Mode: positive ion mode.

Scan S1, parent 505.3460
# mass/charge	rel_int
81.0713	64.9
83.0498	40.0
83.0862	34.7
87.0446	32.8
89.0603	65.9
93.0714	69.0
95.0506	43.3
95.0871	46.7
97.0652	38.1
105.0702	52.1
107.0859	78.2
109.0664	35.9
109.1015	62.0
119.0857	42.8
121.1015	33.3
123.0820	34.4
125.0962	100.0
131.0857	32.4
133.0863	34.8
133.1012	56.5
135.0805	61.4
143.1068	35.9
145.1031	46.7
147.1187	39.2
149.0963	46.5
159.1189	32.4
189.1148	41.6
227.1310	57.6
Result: Fragments with one fitting formula: 149.0963 C10H13O+, 143.1068 C8H15O2+, 131.0857 C10H11+, 121.1015 C9H13+, 119.0857 C9H11+, 109.1015 C8H13+, 107.0859 C8H11+, 105.0702 C8H9+, 97.0652 C6H9O+, 89.0603 C4H9O2+, 87.0446 C4H7O2+, 83.0862 C6H11+, 83.0498 C5H7O+. Often a marker: 89.0603 (polyethylene glycol unit); isomers are possible. Elutes at 265 s.

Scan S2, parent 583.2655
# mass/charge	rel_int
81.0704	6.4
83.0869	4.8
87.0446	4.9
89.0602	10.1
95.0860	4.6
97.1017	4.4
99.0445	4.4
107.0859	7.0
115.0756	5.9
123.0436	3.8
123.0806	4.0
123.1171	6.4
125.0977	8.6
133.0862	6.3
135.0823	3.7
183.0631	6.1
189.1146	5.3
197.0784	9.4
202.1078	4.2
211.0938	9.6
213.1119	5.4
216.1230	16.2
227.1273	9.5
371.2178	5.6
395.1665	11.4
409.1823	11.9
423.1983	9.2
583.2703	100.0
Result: Fragments with one fitting formula: 123.1171 C9H15+, 115.0756 C6H11O2+, 107.0859 C8H11+, 99.0445 C5H7O2+, 97.1017 C7H13+, 95.0860 C7H11+, 89.0602 C4H9O2+, 87.0446 C4H7O2+, 81.0704 C6H9+. Often a marker: 89.0602 (polyethylene glycol unit); isomers are possible. Elutes at 265 s.

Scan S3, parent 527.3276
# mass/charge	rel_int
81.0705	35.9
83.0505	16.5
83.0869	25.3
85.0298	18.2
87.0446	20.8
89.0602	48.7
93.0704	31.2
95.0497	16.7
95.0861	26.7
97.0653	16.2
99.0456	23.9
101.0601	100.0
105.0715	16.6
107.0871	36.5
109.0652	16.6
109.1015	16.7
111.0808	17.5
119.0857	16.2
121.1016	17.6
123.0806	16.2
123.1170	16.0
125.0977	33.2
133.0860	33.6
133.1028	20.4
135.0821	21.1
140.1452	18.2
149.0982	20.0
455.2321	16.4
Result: Fragments with one fitting formula: 123.1170 C9H15+, 121.1016 C9H13+, 119.0857 C9H11+, 111.0808 C7H11O+, 109.1015 C8H13+, 109.0652 C7H9O+, 101.0601 C5H9O2+, 97.0653 C6H9O+, 95.0861 C7H11+, 95.0497 C6H7O+, 93.0704 C7H9+, 89.0602 C4H9O2+, 87.0446 C4H7O2+, 81.0705 C6H9+. Often a marker: 89.0602 (polyethylene glycol unit); isomers are possible. Elutes at 266 s.

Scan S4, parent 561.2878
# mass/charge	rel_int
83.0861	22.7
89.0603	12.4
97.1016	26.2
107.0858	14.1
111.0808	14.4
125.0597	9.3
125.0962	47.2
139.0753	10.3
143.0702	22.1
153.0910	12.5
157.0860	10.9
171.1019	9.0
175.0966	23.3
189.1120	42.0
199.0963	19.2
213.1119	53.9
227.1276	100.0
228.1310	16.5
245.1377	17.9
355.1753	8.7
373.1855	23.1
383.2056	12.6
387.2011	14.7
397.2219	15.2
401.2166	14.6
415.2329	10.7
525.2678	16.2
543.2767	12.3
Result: Best ion formula, uncertain: C27H45O12+. Elutes at 266 s.
Peak formulas, by exact mass: 415.2329: C21H35O8+ | 401.2166: C20H33O8+ | 397.2219: C21H33O7+ | 387.2011: C19H31O8+ | 383.2056: C20H31O7+ | 373.1855: C18H29O8+ | 355.1753: C18H27O7+ | 227.1276: C12H19O4+ | 213.1119: C11H17O4+ | 199.0963: C10H15O4+ | 189.1120: C9H17O4+ | 175.0966: C8H15O4+ | 171.1019: C9H15O3+ | 157.0860: C8H13O3+ | 153.0910: C9H13O2+ | 143.0702: C7H11O3+ | 139.0753: C8H11O2+ | 125.0597: C7H9O2+ | 111.0808: C7H11O+ | 107.0858: C8H11+ | 97.1016: C7H13+ | 89.0603: C4H9O2+ | 83.0861: C6H11+

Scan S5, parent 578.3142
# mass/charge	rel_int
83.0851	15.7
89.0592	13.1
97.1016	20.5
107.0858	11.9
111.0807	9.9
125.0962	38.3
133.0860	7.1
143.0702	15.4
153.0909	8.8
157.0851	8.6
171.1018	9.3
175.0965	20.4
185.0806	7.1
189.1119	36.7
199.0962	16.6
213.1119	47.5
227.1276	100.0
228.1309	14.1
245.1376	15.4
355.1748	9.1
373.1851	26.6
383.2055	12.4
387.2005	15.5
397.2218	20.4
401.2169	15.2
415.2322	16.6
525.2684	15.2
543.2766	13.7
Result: Best ion formula, uncertain: C27H48NO12+. Elutes at 266 s.
Peak formulas, by exact mass: 525.2684: C27H41O10+ loss of 2 H2O + NH3 | 415.2322: C21H35O8+ | 401.2169: C20H33O8+ | 397.2218: C21H33O7+ | 387.2005: C19H31O8+ | 383.2055: C20H31O7+ | 373.1851: C18H29O8+ | 355.1748: C18H27O7+ | 227.1276: C12H19O4+ | 213.1119: C11H17O4+ | 199.0962: C10H15O4+ | 189.1119: C9H17O4+ | 185.0806: C9H13O4+ | 175.0965: C8H15O4+ | 171.1018: C9H15O3+ | 153.0909: C9H13O2+ | 143.0702: C7H11O3+ | 111.0807: C7H11O+ | 107.0858: C8H11+ | 97.1016: C7H13+ | 89.0592: C4H9O2+ | 83.0851: C6H11+

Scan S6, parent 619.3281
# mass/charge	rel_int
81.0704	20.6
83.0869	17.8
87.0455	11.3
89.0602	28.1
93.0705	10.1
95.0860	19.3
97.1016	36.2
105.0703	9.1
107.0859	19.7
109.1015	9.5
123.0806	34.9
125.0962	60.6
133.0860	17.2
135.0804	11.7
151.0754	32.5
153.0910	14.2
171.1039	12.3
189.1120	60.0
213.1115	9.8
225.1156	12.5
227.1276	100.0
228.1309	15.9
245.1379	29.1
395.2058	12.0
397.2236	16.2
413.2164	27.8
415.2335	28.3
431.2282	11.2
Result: Fragments with one fitting formula: 109.1015 C8H13+, 107.0859 C8H11+, 105.0703 C8H9+, 97.1016 C7H13+, 95.0860 C7H11+, 93.0705 C7H9+, 89.0602 C4H9O2+, 81.0704 C6H9+. Often a marker: 89.0602 (polyethylene glycol unit); isomers are possible. Elutes at 266 s.

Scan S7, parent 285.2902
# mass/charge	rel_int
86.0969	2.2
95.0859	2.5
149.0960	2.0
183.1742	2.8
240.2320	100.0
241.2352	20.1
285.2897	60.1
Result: [M+H]+ of C17H36N2O; probably N-[3-(Dimethylamino)propyl]dodecanamide, CCCCCCCCCCCC(=O)NCCCN(C)C or a near isomer. Class: Fatty Acyls. Estimated probability 0.90. Elutes at 267 s.
Ranked candidates for C17H36N2O [M+H]+: N-[3-(Dimethylamino)propyl]dodecanamide, CCCCCCCCCCCC(=O)NCCCN(C)C 0.90 | none of these 0.10
Peak formulas, by exact mass: 285.2897: C17H37N2O+ precursor | 240.2320: C15H30NO+ loss of C2H7N

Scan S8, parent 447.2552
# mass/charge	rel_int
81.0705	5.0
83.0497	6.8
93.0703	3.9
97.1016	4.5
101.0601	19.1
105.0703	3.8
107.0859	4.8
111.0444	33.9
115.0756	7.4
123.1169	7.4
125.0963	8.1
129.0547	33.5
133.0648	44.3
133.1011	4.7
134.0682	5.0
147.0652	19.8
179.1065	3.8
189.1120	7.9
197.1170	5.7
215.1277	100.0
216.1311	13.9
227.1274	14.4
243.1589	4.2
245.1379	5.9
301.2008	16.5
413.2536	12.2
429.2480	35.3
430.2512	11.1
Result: Ranked ion formulas (unconfirmed): C20H40NaO9+, score 0.61. Top candidate: [M+Na]+ of C20H40O9. Assuming C20H40NaO9+: fragment formulas: 429.2480 C20H38NaO8+, 301.2008 C16H29O5+, 245.1379 C12H21O5+, 243.1589 C13H23O4+, 227.1274 C12H19O4+, 215.1277 C11H19O4+, 197.1170 C11H17O3+, 189.1120 C9H17O4+, 147.0652 C6H11O4+, 133.0648 C9H9O+, 129.0547 C6H9O3+, 123.1169 C9H15+, 115.0756 C6H11O2+, 111.0444 C6H7O2+, 107.0859 C8H11+, 101.0601 C5H9O2+, 97.1016 C7H13+, 83.0497 C5H7O+, 81.0705 C6H9+. Elutes at 267 s.

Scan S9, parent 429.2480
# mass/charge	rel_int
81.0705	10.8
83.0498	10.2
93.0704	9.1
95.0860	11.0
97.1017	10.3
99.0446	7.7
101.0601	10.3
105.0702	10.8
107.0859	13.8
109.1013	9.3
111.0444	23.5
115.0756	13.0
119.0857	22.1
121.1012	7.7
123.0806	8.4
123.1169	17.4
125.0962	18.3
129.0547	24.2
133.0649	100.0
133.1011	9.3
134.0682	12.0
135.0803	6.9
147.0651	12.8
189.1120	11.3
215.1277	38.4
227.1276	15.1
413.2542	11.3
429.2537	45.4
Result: Likely formula C22H36O8 ([M+H]+, ion C22H37O8+). Estimated probability 0.77. Elutes at 267 s.
Ranked candidates for C22H36O8 [M+H]+: CC1(C)COC(=O)CCCCC(=O)OCC(C)(C)COC(=O)CCCCC(=O)OC1 0.47 | none of these 0.53
Peak formulas, by exact mass: 429.2537: C22H37O8+ precursor | 227.1276: C12H19O4+ | 215.1277: C11H19O4+ | 189.1120: C9H17O4+ | 147.0651: C6H11O4+ | 135.0803: C9H11O+ | 133.0649: C9H9O+ | 129.0547: C6H9O3+ | 123.1169: C9H15+ | 121.1012: C9H13+ | 119.0857: C9H11+ | 115.0756: C6H11O2+ | 111.0444: C6H7O2+ | 109.1013: C8H13+ | 107.0859: C8H11+ | 105.0702: C8H9+ | 101.0601: C5H9O2+ | 99.0446: C5H7O2+ | 97.1017: C7H13+ | 95.0860: C7H11+ | 93.0704: C7H9+ | 83.0498: C5H7O+ | 81.0705: C6H9+

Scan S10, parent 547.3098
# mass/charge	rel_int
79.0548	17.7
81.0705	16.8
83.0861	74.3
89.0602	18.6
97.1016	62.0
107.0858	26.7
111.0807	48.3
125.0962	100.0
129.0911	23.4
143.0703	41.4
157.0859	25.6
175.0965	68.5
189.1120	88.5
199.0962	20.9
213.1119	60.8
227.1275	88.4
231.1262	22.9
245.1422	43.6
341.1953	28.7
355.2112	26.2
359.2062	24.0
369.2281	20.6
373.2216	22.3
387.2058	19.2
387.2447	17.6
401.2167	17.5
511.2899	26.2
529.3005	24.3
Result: Best ion formula, uncertain: C27H47O11+. Elutes at 268 s.
Peak formulas, by exact mass: 529.3005: C27H45O10+ loss of H2O | 511.2899: C27H43O9+ loss of 2 H2O | 401.2167: C20H33O8+ | 373.2216: C19H33O7+ | 369.2281: C20H33O6+ | 359.2062: C18H31O7+ | 355.2112: C19H31O6+ | 341.1953: C18H29O6+ | 227.1275: C12H19O4+ | 213.1119: C11H17O4+ | 199.0962: C10H15O4+ | 189.1120: C9H17O4+ | 175.0965: C8H15O4+ | 157.0859: C8H13O3+ | 143.0703: C7H11O3+ | 129.0911: C7H13O2+ | 111.0807: C7H11O+ | 107.0858: C8H11+ | 97.1016: C7H13+ | 89.0602: C4H9O2+ | 83.0861: C6H11+ | 81.0705: C6H9+ | 79.0548: C6H7+

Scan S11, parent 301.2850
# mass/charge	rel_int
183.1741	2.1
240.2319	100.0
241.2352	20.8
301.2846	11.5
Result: [M+H]+ of C17H36N2O2; probably lauramidopropyl dimethylamine oxide, CCCCCCCCCCCC(=O)NCCC[N+](C)(C)[O-] or a near isomer. Class: Fatty Acyls. Estimated probability 0.76. Elutes at 268 s.
Ranked candidates for C17H36N2O2 [M+H]+: lauramidopropyl dimethylamine oxide, CCCCCCCCCCCC(=O)NCCC[N+](C)(C)[O-] 0.76 | none of these 0.24
Peak formulas, by exact mass: 301.2846: C17H37N2O2+ precursor | 240.2319: C15H30NO+ loss of C2H7NO

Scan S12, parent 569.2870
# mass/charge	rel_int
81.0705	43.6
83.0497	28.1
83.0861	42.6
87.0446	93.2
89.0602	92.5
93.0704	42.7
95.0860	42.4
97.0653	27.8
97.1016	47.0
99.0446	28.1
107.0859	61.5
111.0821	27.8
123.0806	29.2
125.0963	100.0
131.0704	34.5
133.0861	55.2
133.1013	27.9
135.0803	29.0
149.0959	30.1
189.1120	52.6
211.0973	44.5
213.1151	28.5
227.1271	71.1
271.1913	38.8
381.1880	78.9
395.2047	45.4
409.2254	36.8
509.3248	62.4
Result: Fragments with one fitting formula: 131.0704 C6H11O3+, 107.0859 C8H11+, 99.0446 C5H7O2+, 97.1016 C7H13+, 97.0653 C6H9O+, 95.0860 C7H11+, 93.0704 C7H9+, 89.0602 C4H9O2+, 87.0446 C4H7O2+, 83.0861 C6H11+, 83.0497 C5H7O+, 81.0705 C6H9+. Often a marker: 89.0602 (polyethylene glycol unit); isomers are possible. Elutes at 269 s.

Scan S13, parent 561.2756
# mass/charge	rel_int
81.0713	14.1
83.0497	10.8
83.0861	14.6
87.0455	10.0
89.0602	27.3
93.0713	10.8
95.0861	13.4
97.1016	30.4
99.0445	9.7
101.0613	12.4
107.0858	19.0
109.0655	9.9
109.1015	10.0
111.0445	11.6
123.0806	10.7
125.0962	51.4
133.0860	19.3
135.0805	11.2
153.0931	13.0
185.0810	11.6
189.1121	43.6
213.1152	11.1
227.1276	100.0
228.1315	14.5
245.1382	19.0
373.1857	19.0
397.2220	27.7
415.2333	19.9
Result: Fragments with one fitting formula: 111.0445 C6H7O2+, 109.1015 C8H13+, 109.0655 C7H9O+, 107.0858 C8H11+, 99.0445 C5H7O2+, 97.1016 C7H13+, 95.0861 C7H11+, 89.0602 C4H9O2+, 83.0861 C6H11+, 83.0497 C5H7O+. Often a marker: 89.0602 (polyethylene glycol unit); isomers are possible. Elutes at 269 s.

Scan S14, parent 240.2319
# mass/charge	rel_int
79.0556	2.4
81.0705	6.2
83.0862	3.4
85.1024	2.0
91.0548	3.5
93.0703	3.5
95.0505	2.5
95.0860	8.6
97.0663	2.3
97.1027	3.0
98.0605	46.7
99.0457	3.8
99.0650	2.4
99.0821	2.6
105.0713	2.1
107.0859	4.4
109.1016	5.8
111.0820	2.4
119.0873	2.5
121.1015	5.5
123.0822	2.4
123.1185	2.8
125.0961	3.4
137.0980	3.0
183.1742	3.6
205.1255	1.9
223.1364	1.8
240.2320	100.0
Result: Best ion formula, uncertain: C15H30NO+. Estimated probability 0.81. Elutes at 270 s.
Peak formulas, by exact mass: 240.2320: C15H30NO+ precursor | 183.1742: C12H23O+ loss of C3H7N | 121.1015: C9H13+ | 109.1016: C8H13+ | 107.0859: C8H11+ | 98.0605: C5H8NO+ | 95.0860: C7H11+ | 93.0703: C7H9+ | 91.0548: C7H7+ | 83.0862: C6H11+ | 81.0705: C6H9+

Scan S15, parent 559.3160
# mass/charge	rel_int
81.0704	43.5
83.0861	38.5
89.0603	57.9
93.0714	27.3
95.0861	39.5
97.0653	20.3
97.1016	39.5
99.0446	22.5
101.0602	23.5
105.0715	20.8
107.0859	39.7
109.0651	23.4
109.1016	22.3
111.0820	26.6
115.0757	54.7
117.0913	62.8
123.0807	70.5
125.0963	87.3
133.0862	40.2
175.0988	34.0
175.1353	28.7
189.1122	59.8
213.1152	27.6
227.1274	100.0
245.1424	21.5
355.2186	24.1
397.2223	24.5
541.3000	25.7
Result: Fragments with one fitting formula: 117.0913 C6H13O2+, 115.0757 C6H11O2+, 109.1016 C8H13+, 109.0651 C7H9O+, 107.0859 C8H11+, 101.0602 C5H9O2+, 99.0446 C5H7O2+, 97.1016 C7H13+, 97.0653 C6H9O+, 95.0861 C7H11+, 89.0603 C4H9O2+, 83.0861 C6H11+, 81.0704 C6H9+. Often a marker: 89.0603 (polyethylene glycol unit); isomers are possible. Elutes at 271 s.

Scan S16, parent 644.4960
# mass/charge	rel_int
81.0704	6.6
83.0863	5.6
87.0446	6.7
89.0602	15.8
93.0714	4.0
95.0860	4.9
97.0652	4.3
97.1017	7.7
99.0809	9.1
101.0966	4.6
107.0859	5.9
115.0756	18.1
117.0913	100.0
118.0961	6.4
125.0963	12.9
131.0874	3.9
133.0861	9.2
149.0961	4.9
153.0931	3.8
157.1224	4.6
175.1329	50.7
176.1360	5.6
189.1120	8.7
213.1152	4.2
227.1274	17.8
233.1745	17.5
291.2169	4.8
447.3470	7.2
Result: Fragments with one fitting formula: 117.0913 C6H13O2+, 115.0756 C6H11O2+, 107.0859 C8H11+, 99.0809 C6H11O+, 97.1017 C7H13+, 89.0602 C4H9O2+, 87.0446 C4H7O2+, 83.0863 C6H11+, 81.0704 C6H9+. Often a marker: 89.0602 (polyethylene glycol unit); isomers are possible. Elutes at 271 s.

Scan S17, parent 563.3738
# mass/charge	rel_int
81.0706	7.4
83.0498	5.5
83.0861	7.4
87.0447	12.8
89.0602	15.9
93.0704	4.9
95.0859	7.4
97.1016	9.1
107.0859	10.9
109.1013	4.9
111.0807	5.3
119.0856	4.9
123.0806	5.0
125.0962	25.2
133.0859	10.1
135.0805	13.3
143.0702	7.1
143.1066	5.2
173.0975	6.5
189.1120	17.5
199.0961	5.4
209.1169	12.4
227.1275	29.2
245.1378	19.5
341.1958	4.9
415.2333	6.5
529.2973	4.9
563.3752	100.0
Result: Fragments with one fitting formula: 135.0805 C9H11O+, 119.0856 C9H11+, 111.0807 C7H11O+, 109.1013 C8H13+, 107.0859 C8H11+, 97.1016 C7H13+, 95.0859 C7H11+, 93.0704 C7H9+, 89.0602 C4H9O2+, 87.0447 C4H7O2+, 83.0861 C6H11+, 83.0498 C5H7O+, 81.0706 C6H9+. Often a marker: 89.0602 (polyethylene glycol unit); isomers are possible. Elutes at 271 s.

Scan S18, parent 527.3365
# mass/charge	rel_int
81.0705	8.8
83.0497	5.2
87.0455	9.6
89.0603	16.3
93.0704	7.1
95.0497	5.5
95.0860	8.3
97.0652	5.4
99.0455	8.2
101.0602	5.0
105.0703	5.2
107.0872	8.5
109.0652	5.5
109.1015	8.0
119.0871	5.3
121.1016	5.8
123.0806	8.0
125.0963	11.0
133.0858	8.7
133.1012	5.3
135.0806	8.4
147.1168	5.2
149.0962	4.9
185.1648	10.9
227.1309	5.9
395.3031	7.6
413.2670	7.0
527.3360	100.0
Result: Likely formula C30H48O6 ([M+Na]+, ion C30H48NaO6+). This scan alone may not settle the call. Estimated probability 0.79. Elutes at 272 s.
Peak formulas, by exact mass: 527.3360: C30H48NaO6+ precursor | 413.2670: C24H38NaO4+ | 149.0962: C10H13O+ | 147.1168: C11H15+ | 135.0806: C9H11O+ | 121.1016: C9H13+ | 109.1015: C8H13+ | 109.0652: C7H9O+ | 105.0703: C8H9+ | 101.0602: C5H9O2+ | 97.0652: C6H9O+ | 95.0860: C7H11+ | 95.0497: C6H7O+ | 93.0704: C7H9+ | 83.0497: C5H7O+ | 81.0705: C6H9+

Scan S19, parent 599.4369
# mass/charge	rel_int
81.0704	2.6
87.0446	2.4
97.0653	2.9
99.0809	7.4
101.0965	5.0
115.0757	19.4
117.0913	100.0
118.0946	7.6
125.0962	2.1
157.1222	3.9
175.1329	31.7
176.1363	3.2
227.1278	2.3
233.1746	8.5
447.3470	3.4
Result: Tentatively PPG (10), CC(O)COC(C)COC(C)COC(C)COC(C)COC(C)COC(C)COC(C)COC(C)COC(C)CO (C30H62O11, [M+H]+). Class: Organooxygen compounds. Estimated probability 0.51. Elutes at 272 s.
Ranked candidates for C30H62O11 [M+H]+: PPG (10), CC(O)COC(C)COC(C)COC(C)COC(C)COC(C)COC(C)COC(C)COC(C)COC(C)CO 0.51 | CC(O)COC(C)COC(C)COC(C)COC(C)COCC(C)OCC(C)OCC(C)OCC(C)OCC(C)O 0.09 | none of these 0.40
Peak formulas, by exact mass: 233.1746: C12H25O4+ | 175.1329: C9H19O3+ | 117.0913: C6H13O2+ | 115.0757: C6H11O2+ | 101.0965: C6H13O+ | 99.0809: C6H11O+

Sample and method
Species: Homo sapiens
Instrument: Q Exactive
Preparation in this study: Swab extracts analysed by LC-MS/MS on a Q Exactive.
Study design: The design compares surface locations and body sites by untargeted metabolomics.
Area: right
Material: skin swab
Dataset: MS Human habitat Group 3
MassIVE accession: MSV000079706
